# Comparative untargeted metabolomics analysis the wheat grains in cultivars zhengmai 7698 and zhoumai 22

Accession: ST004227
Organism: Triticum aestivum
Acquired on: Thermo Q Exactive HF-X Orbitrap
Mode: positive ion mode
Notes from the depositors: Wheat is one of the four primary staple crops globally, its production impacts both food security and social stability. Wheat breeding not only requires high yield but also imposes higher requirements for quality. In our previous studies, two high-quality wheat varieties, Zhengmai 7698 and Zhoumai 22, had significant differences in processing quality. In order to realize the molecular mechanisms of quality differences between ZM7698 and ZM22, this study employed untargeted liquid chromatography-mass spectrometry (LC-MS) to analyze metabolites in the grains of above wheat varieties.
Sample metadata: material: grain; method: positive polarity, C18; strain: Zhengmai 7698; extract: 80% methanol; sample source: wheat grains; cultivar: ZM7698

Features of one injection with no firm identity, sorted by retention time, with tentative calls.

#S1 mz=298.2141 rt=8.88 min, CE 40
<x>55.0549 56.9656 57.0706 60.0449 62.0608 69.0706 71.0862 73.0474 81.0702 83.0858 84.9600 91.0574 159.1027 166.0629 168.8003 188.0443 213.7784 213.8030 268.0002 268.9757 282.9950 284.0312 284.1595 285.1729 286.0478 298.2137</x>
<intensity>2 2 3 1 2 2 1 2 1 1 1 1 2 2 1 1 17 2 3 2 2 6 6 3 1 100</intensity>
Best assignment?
Ion formula C18H29NNaO+; adduct and structure open. Another ion of the same compound would help confirm this.

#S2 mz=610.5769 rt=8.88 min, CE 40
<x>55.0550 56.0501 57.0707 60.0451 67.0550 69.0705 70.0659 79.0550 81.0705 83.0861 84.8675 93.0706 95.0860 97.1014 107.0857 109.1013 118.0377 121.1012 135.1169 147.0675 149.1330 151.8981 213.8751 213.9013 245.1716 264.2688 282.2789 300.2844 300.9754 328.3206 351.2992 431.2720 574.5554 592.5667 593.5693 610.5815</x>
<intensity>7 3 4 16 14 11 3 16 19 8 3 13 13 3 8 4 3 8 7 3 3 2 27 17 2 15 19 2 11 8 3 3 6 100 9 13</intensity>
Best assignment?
Probably Cer 38:1;O3, C38H75NO4, as [M+H]+.
Peak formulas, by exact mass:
55.0550 C4H7+
57.0707 C4H9+
60.0451 C2H6NO+
67.0550 C5H7+
69.0705 C5H9+
79.0550 C6H7+
81.0705 C6H9+
83.0861 C6H11+
93.0706 C7H9+
95.0860 C7H11+
107.0857 C8H11+
109.1013 C8H13+
121.1012 C9H13+
135.1169 C10H15+
264.2688 C18H34N+
282.2789 C18H36NO+
328.3206 C20H42NO2+
574.5554 C38H72NO2+ loss of 2 H2O
592.5667 C38H74NO3+ loss of H2O
610.5815 precursor

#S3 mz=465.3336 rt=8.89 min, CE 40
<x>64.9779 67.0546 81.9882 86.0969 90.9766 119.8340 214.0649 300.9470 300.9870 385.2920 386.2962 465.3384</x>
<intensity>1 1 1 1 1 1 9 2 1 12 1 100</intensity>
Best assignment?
Low-mass fragments fit 86.0969 C5H12N+, 67.0546 C5H7+.

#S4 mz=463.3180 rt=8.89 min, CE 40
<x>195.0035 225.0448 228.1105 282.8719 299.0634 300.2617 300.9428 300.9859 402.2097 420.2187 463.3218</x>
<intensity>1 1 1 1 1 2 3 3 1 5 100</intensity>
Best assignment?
Ion formula C29H44NaO3+; adduct and structure open. Another ion of the same compound would help confirm this.

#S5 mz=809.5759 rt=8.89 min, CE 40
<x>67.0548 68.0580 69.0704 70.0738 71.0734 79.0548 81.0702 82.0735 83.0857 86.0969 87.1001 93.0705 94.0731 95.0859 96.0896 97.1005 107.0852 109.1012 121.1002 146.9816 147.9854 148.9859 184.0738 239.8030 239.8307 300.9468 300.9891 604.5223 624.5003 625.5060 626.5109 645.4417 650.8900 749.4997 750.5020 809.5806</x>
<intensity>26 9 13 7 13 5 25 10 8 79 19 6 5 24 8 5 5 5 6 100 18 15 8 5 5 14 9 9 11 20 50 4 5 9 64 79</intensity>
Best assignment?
Neutral losses: C3H9N to 750.5020. Low-mass fragments fit 109.1012 C8H13+, 95.0859 C7H11+, 93.0705 C7H9+, 86.0969 C5H12N+, 83.0857 C6H11+, 81.0702 C6H9+, 79.0548 C6H7+, 69.0704 C5H9+, 67.0548 C5H7+.

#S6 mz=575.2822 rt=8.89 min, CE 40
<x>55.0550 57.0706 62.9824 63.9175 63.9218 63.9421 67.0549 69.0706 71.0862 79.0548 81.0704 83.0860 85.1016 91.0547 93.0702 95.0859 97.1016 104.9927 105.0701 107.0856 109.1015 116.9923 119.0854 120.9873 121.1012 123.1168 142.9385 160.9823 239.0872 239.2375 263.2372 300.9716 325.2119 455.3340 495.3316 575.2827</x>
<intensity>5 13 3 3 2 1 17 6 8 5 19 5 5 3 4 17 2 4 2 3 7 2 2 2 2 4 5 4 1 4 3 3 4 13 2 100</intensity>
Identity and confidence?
Low-mass fragments fit 123.1168 C9H15+, 121.1012 C9H13+, 119.0854 C9H11+, 109.1015 C8H13+, 107.0856 C8H11+, 105.0701 C8H9+, 97.1016 C7H13+, 95.0859 C7H11+, 93.0702 C7H9+, 91.0547 C7H7+, 85.1016 C6H13+, 83.0860 C6H11+, 81.0704 C6H9+, 79.0548 C6H7+, 71.0862 C5H11+, 69.0706 C5H9+, 67.0549 C5H7+, 57.0706 C4H9+, 55.0550 C4H7+. The spectrum may be mixed.

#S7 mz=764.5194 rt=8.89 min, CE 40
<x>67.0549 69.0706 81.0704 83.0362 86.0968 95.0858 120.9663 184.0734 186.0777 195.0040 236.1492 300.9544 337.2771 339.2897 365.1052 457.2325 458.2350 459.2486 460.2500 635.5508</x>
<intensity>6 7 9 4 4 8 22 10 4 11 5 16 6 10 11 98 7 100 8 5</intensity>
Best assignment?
Low-mass fragments fit 95.0858 C7H11+, 81.0704 C6H9+, 69.0706 C5H9+, 67.0549 C5H7+.

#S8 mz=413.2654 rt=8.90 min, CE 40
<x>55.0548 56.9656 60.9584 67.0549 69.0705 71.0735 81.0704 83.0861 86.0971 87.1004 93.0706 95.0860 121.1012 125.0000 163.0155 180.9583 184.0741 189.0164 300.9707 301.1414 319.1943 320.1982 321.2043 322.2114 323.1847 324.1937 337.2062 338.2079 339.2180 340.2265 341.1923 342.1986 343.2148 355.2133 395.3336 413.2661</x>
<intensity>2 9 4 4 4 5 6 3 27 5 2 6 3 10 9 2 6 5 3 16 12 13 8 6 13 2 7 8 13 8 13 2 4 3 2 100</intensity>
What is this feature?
Low-mass fragments fit 121.1012 C9H13+, 95.0860 C7H11+, 93.0706 C7H9+, 86.0971 C5H12N+, 83.0861 C6H11+, 81.0704 C6H9+, 69.0705 C5H9+, 67.0549 C5H7+, 55.0548 C4H7+. The spectrum may be mixed.

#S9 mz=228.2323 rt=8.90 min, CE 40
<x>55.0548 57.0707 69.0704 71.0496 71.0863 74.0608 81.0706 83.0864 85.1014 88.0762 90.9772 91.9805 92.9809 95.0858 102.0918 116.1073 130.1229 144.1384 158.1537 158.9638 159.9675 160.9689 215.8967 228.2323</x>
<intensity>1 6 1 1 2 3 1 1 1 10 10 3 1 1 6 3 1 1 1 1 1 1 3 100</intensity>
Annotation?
[M+H]+ of C14H29NO; probably Tetradecanamide, CCCCCCCCCCCCCC(N)=O or a near isomer. Class: Fatty Acyls.
Possible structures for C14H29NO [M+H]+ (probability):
Tetradecanamide, CCCCCCCCCCCCCC(N)=O (88%)
none of these (12%)
Peak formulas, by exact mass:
55.0548 C4H7+ loss of C10H23NO
57.0707 C4H9+ loss of C10H21NO
69.0704 C5H9+ loss of C9H21NO
71.0496 C4H7O+ loss of C10H23N
71.0863 C5H11+ loss of C9H19NO
74.0608 C3H8NO+ loss of C11H22
81.0706 C6H9+ loss of C8H21NO
83.0864 C6H11+ loss of C8H19NO
85.1014 C6H13+ loss of C8H17NO
88.0762 C4H10NO+ loss of C10H20
95.0858 C7H11+ loss of C7H19NO
102.0918 C5H12NO+ loss of C9H18
116.1073 C6H14NO+ loss of C8H16
130.1229 C7H16NO+ loss of C7H14
144.1384 C8H18NO+ loss of C6H12
158.1537 C9H20NO+ loss of C5H10
228.2323 precursor

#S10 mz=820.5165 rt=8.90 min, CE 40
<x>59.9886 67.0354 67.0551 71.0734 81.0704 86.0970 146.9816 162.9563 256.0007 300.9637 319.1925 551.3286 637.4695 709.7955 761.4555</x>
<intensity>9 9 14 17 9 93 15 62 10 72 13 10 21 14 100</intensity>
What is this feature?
Low-mass fragments fit 86.0970 C5H12N+, 81.0704 C6H9+, 67.0551 C5H7+.

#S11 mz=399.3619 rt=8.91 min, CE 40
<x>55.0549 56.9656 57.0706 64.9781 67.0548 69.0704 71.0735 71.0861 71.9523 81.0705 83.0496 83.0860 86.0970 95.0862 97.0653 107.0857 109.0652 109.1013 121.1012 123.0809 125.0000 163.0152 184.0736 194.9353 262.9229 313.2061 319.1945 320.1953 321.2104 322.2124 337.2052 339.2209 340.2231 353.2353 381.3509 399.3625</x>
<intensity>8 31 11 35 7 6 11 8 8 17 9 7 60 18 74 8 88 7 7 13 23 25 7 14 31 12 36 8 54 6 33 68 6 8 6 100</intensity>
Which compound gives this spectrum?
Low-mass fragments fit 123.0809 C8H11O+, 121.1012 C9H13+, 109.1013 C8H13+, 109.0652 C7H9O+, 107.0857 C8H11+, 97.0653 C6H9O+, 95.0862 C7H11+, 86.0970 C5H12N+, 83.0860 C6H11+, 83.0496 C5H7O+, 81.0705 C6H9+, 71.0861 C5H11+, 69.0704 C5H9+, 67.0548 C5H7+, 57.0706 C4H9+, 55.0549 C4H7+. The spectrum may be mixed.

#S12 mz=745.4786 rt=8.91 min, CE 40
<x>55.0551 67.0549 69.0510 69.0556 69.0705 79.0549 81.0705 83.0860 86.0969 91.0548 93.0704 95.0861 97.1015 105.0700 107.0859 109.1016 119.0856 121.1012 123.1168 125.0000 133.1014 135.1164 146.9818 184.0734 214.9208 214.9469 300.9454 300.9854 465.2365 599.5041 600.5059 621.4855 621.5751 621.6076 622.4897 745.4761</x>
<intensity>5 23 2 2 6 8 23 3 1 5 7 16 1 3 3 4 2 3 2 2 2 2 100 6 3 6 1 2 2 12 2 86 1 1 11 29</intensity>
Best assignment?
Low-mass fragments fit 95.0861 C7H11+, 93.0704 C7H9+, 81.0705 C6H9+, 79.0549 C6H7+, 69.0705 C5H9+, 67.0549 C5H7+, 55.0551 C4H7+.

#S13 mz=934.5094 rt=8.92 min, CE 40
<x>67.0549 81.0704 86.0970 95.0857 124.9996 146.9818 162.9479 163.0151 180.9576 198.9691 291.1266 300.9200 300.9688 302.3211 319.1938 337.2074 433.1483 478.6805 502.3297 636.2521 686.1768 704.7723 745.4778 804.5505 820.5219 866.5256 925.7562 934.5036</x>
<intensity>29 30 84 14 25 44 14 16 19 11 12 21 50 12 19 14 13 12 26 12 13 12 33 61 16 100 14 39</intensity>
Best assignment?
Low-mass fragments fit 95.0857 C7H11+, 86.0970 C5H12N+, 81.0704 C6H9+, 67.0549 C5H7+.

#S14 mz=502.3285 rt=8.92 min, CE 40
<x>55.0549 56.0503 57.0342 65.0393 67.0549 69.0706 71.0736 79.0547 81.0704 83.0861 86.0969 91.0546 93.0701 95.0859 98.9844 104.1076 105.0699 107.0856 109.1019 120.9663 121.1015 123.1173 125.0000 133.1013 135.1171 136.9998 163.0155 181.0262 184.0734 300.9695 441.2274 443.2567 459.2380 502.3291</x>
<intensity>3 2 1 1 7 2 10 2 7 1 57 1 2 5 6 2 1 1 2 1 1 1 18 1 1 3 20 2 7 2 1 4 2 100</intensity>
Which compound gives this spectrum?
Likely formula C26H48NO6P ([M+H]+, ion C26H49NO6P+). Class: Glycerophospholipids.
Peak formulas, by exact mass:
55.0549 C4H7+
67.0549 C5H7+
81.0704 C6H9+
86.0969 C5H12N+
95.0859 C7H11+
98.9844 H4O4P+
125.0000 C2H6O4P+
136.9998 C3H6O4P+
163.0155 C5H8O4P+
184.0734 C5H15NO4P+
443.2567 C23H40O6P+ loss of C3H9N
502.3291 precursor

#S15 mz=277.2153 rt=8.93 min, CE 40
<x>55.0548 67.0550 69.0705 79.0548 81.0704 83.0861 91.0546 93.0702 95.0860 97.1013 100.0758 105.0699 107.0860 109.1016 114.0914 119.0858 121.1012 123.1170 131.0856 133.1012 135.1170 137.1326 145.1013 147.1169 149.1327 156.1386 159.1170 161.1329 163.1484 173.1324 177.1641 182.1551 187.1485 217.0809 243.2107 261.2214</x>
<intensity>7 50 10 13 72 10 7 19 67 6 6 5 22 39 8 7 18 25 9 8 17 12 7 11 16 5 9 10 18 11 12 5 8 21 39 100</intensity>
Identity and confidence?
Tentative composition C18H29O2+. The spectrum may be mixed.
Peak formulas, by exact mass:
55.0548 C4H7+
67.0550 C5H7+
69.0705 C5H9+
79.0548 C6H7+ loss of C12H22O2
81.0704 C6H9+ loss of C12H20O2
83.0861 C6H11+ loss of C12H18O2
91.0546 C7H7+ loss of C11H22O2
93.0702 C7H9+ loss of C11H20O2
95.0860 C7H11+ loss of C11H18O2
97.1013 C7H13+ loss of C11H16O2
105.0699 C8H9+ loss of C10H20O2
107.0860 C8H11+ loss of C10H18O2
109.1016 C8H13+ loss of C10H16O2
119.0858 C9H11+ loss of C9H18O2
121.1012 C9H13+ loss of C9H16O2
123.1170 C9H15+ loss of C9H14O2
131.0856 C10H11+ loss of C8H18O2
133.1012 C10H13+ loss of C8H16O2
135.1170 C10H15+ loss of C8H14O2
137.1326 C10H17+ loss of C8H12O2
145.1013 C11H13+ loss of C7H16O2
147.1169 C11H15+ loss of C7H14O2
149.1327 C11H17+ loss of C7H12O2
159.1170 C12H15+ loss of C6H14O2
161.1329 C12H17+ loss of C6H12O2
163.1484 C12H19+ loss of C6H10O2
173.1324 C13H17+ loss of C5H12O2
177.1641 C13H21+ loss of C5H8O2
187.1485 C14H19+ loss of C4H10O2

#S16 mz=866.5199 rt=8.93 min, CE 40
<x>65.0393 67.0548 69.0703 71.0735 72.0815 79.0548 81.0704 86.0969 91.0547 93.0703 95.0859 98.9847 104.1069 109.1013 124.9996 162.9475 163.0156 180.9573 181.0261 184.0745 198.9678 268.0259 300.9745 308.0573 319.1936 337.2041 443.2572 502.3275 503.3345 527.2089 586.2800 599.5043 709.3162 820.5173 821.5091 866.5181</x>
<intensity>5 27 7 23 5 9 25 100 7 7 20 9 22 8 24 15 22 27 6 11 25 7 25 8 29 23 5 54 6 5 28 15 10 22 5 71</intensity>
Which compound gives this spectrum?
Neutral losses: CH2O2 to 820.5173. Low-mass fragments fit 109.1013 C8H13+, 104.1069 C5H14NO+, 95.0859 C7H11+, 93.0703 C7H9+, 91.0547 C7H7+, 86.0969 C5H12N+, 81.0704 C6H9+, 79.0548 C6H7+, 72.0815 C4H10N+, 69.0703 C5H9+, 67.0548 C5H7+.
